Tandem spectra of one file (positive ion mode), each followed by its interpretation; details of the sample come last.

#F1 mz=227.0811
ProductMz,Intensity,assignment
77.035,0.072,
86.060,0.072,
93.877,0.070,
95.032,0.065,
98.014,0.078,
116.047,0.108,
129.046,0.082,
129.062,0.077,
138.037,0.061,
152.046,0.064,
152.087,0.077,
153.047,0.064,
155.059,0.075,C10H7N2+ loss of C3H4O2
156.069,0.416,
160.035,0.068,
169.074,0.156,
170.055,0.078,
172.052,0.068,
173.081,0.062,
178.053,0.074,
179.061,0.190,C12H7N2+ loss of CH4O2
180.064,0.101,
181.083,0.108,
183.053,0.246,
183.084,0.068,
183.964,0.062,
184.062,1.000,
185.064,0.150,
186.070,0.070,
187.967,0.086,
199.087,0.142,C12H11N2O+ loss of CO
211.052,0.068,C12H7N2O2+ loss of CH4
212.058,0.802,
213.107,0.083,
214.069,0.068,
227.079,0.209,precursor
Best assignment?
C13H11N2O2+; most likely C13H10N2O2 as [M+H]+. No structure assigned. Retention 160 s.
Structure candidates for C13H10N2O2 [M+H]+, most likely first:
- 0.07 6-Methoxyphenazin-1-ol, COc1cccc2nc3c(O)cccc3nc12
- 0.03 COc1cccc2nc3ccc(O)cc3nc12 (in silico)
- 0.90 not listed

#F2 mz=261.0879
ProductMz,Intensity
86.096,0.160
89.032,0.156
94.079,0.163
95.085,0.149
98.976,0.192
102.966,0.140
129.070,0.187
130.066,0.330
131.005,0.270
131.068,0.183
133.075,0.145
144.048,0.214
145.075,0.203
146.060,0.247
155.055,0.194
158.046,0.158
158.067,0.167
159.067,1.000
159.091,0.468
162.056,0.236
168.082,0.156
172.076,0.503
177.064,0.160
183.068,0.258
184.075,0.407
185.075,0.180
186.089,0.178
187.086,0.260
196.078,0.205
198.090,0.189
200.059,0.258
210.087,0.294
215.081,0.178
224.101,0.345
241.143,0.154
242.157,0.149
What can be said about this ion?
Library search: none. Formula candidates: C13H13N2O4+ 0.81. If right, neutral C13H12N2O4, [M+H]+. Assuming C13H13N2O4+: fragments: 215.081 C12H11N2O2+, 187.086 C11H11N2O+, 184.075 C12H10NO+, 177.064 C9H9N2O2+, 172.076 C11H10NO+, 168.082 C12H10N+, 162.056 C9H8NO2+, 159.091 C10H11N2+, 158.046 C6H8NO4+, 146.060 C9H8NO+, 145.075 C9H9N2+, 130.066 C9H8N+, 129.070 C10H9+. Losses from the precursor: C2H2O3 to 187.086. Retention 231 s.

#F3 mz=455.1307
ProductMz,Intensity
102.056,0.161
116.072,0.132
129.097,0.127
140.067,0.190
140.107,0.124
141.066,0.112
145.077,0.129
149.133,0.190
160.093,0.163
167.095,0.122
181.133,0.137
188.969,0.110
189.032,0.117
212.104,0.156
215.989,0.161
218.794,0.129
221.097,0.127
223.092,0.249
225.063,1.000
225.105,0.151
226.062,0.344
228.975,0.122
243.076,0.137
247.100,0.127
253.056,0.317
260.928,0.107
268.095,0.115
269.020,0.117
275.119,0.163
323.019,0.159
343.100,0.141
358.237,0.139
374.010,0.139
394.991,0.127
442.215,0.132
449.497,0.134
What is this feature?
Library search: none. No formula scored well. Low-mass fragments fit 149.133 C11H17+, 102.056 C4H8NO2+. Retention 233 s.

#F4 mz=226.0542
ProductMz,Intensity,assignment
84.962,0.076,
92.050,0.201,C6H6N+
93.051,0.051,
98.975,0.065,
102.034,0.161,C7H4N+
116.050,0.063,C8H6N+
118.057,0.068,
119.034,0.056,
119.850,0.055,
120.045,0.290,C7H6NO+
130.042,0.104,
133.013,0.060,
133.073,0.053,
137.005,0.141,C7H5OS+ loss of C3H7NO2
146.057,0.094,
149.025,0.090,
150.036,0.288,
151.039,0.051,
152.031,0.084,
153.046,0.092,
154.067,0.064,
160.020,0.050,
167.064,0.059,
169.040,0.055,
170.086,0.052,
178.031,1.000,C9H8NOS+ loss of CH4O2
178.999,0.056,
179.036,0.139,
179.062,0.153,
180.026,0.089,
187.050,0.062,
195.051,0.055,
197.071,0.051,
207.052,0.070,
208.043,0.077,C10H10NO2S+ loss of H2O
210.036,0.053,
What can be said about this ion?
C10H12NO3S+; most likely C10H11NO3S as [M+H]+. No structure assigned. Retention 234 s.

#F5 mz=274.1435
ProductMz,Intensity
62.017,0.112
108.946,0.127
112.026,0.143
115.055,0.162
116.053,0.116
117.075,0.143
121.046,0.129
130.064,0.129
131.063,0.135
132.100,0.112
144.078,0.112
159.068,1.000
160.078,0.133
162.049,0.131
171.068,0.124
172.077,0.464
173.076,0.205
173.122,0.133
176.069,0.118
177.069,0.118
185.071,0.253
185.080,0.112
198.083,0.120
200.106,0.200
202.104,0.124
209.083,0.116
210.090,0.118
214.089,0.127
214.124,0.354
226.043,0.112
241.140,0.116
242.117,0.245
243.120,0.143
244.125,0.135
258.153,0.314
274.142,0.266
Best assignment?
C16H20NO3+; most likely C16H19NO3 as [M+H]+. No structure assigned. Retention 247 s.

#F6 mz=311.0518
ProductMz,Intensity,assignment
100.024,0.067,
105.036,0.081,C4H9OS+
112.020,0.323,
119.003,0.074,
120.042,0.332,
130.032,0.100,C5H8NOS+
131.006,0.077,
133.073,0.068,
148.900,0.086,
154.032,0.074,C7H8NOS+
159.068,0.074,
161.068,0.117,
161.106,0.080,
162.071,0.078,
163.123,0.098,C10H15N2+
165.017,0.088,
167.026,0.074,C7H7N2OS+
172.018,0.076,
173.071,0.153,C10H9N2O+
174.073,0.086,
180.051,0.070,
184.981,0.068,
190.032,1.000,C10H8NOS+
191.030,0.107,C6H11N2OS2+
192.026,0.076,
192.058,0.083,
195.095,0.100,C10H15N2S+
198.074,0.083,
206.057,0.087,
207.062,0.076,
213.073,0.108,
215.032,0.078,C8H11N2OS2+ loss of C5H4O2
220.069,0.131,
238.072,0.071,
243.070,0.084,
284.060,0.084,
Identity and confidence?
Ion formula probably C13H15N2O3S2+. Retention 279 s.

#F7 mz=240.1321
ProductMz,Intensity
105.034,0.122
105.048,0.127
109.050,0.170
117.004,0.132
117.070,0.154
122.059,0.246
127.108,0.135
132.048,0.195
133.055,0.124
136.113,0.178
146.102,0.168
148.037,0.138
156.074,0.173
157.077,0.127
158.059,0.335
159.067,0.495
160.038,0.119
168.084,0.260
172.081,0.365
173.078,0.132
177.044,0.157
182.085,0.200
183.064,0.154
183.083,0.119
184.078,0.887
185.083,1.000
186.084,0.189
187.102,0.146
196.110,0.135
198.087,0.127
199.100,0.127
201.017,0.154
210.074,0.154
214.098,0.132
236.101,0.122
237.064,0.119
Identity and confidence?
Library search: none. No formula scored well. Retention 320 s.

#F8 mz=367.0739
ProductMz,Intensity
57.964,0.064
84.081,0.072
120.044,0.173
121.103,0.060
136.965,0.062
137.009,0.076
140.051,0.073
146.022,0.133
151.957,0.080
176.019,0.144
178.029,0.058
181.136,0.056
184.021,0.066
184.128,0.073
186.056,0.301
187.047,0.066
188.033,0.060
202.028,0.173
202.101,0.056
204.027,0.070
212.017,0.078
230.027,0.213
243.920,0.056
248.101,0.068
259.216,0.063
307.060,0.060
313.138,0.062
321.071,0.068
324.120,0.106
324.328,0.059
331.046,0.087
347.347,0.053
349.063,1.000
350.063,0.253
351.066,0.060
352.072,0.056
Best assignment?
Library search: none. Formula candidates: C13H16N2NaO9+ 0.64. If right, neutral C13H16N2O9, [M+Na]+. Assuming C13H16N2NaO9+: main product ions: 349.063 C13H14N2NaO8+, 321.071 C12H14N2NaO7+, 230.027 C6H9NNaO7+, 212.017 C6H7NNaO6+, 204.027 C8H7NNaO4+, 187.047 C8H8N2NaO2+, 186.056 C11H8NO2+, 184.021 C5H7NNaO5+, 176.019 C5H6NO6+, 140.051 C10H6N+, 137.009 C3H5O6+, 120.044 C7H6NO+, 84.081 C5H10N+. Losses from the precursor: H2O to 349.063. Retention 333 s.

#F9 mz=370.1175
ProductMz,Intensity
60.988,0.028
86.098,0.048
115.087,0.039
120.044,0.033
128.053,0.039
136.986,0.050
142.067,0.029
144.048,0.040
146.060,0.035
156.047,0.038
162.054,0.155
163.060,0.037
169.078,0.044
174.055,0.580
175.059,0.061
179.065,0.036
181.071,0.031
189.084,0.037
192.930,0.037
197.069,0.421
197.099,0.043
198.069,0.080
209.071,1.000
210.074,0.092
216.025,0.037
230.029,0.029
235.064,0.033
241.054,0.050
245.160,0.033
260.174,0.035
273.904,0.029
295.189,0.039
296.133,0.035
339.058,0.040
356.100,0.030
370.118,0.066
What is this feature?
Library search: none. No formula scored well. Retention 349 s.

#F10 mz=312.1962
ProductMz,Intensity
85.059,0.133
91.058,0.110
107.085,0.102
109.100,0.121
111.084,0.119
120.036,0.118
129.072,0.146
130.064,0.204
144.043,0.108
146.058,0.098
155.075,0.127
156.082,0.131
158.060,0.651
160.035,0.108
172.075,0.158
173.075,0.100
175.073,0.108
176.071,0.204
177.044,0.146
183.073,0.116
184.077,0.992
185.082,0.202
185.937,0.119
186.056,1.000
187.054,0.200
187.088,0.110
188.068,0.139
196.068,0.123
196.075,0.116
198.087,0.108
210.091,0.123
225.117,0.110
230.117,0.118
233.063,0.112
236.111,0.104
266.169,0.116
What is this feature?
C20H26NO2+; most likely C20H25NO2 as [M+H]+. No structure assigned. Retention 380 s.

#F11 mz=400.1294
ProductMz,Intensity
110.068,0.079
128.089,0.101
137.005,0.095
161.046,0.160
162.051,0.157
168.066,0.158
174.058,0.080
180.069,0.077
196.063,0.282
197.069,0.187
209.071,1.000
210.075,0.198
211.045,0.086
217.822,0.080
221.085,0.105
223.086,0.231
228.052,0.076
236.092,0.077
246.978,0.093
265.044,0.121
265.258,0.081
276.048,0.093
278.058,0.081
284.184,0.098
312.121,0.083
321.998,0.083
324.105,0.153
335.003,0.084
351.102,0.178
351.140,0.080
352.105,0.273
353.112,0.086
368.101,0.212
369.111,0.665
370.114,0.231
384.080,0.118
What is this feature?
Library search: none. Formula candidates: C14H26NO10S+ 0.13. Losses from the precursor: CH4O to 368.101. Retention 383 s.

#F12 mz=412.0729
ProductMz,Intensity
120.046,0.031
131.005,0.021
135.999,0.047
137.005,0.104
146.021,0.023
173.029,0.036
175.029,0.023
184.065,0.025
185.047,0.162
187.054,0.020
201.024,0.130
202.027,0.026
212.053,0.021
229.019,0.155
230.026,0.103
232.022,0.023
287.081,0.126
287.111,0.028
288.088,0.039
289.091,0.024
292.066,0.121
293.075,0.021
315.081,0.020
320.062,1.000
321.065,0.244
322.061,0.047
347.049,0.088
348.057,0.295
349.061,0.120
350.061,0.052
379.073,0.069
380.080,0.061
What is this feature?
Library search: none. Formula candidates: C14H22NO9S2+ 0.20. Losses from the precursor: CH2O2 + H2O to 348.057. Retention 389 s.

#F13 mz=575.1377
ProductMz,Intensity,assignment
93.070,0.116,C7H9+
111.046,0.145,
115.085,0.133,
123.113,0.158,
133.089,0.129,
192.065,0.120,
193.062,0.131,C12H10NaO+
196.079,0.129,
197.069,0.162,
221.070,0.181,
234.196,0.133,
249.157,0.141,
265.043,0.187,
269.892,0.143,
276.158,0.139,
286.191,0.118,
319.221,0.118,
320.061,0.272,
321.060,0.135,
349.063,0.143,C9H17O14+
351.108,0.160,
367.092,0.131,
379.076,0.172,C19H16NaO7+
380.066,0.154,
380.095,0.135,
384.081,1.000,
385.087,0.504,C18H18NaO8+
386.077,0.371,
439.668,0.143,
443.147,0.118,
451.070,0.129,
498.149,0.116,
526.105,0.409,
527.033,0.135,
544.114,0.243,
545.127,0.139,C24H26NaO13+ loss of CH2O
Which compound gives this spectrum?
Ion formula probably C25H28NaO14+. Retention 417 s.

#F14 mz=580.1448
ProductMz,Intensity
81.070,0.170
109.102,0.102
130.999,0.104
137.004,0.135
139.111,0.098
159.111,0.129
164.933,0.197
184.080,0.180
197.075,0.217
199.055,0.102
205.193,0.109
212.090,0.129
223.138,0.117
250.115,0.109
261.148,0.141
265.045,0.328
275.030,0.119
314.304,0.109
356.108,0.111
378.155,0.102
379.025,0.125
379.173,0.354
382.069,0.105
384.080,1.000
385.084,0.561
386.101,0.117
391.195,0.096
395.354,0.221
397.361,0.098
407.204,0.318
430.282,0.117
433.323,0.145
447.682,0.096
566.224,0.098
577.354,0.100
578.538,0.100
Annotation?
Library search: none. No formula scored well. Low-mass fragments fit 109.102 C8H13+, 81.070 C6H9+. Retention 485 s.

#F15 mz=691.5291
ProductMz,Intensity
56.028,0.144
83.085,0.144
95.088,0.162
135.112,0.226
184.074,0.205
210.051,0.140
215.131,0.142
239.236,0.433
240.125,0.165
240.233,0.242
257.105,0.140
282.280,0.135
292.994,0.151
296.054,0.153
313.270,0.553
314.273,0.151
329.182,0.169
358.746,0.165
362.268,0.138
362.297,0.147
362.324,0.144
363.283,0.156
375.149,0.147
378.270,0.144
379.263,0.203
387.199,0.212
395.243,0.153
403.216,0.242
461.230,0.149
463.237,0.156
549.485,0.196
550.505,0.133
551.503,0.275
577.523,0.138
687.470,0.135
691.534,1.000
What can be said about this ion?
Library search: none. No formula scored well. Low-mass fragments fit 135.112 C5H15N2O2+, 83.085 C6H11+. Retention 505 s.

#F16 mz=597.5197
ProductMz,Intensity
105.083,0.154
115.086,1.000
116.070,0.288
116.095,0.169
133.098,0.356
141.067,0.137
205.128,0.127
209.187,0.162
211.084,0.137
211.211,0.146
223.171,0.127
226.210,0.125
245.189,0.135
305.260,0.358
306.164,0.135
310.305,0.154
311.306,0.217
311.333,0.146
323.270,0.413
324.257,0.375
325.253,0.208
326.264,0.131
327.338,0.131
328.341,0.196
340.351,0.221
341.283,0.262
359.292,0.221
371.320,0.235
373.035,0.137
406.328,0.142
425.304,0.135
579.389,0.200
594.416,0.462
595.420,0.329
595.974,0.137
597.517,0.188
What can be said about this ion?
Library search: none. No formula scored well. Low-mass fragments fit 116.070 C5H10NO2+, 115.086 C5H11N2O+. Retention 613 s.

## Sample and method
Study organism: Homo sapiens
Mass spectrometer: maXis
Preparation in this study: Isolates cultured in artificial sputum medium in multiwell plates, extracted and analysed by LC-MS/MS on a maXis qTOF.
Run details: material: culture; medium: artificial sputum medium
Title: CF Strains ASM Media
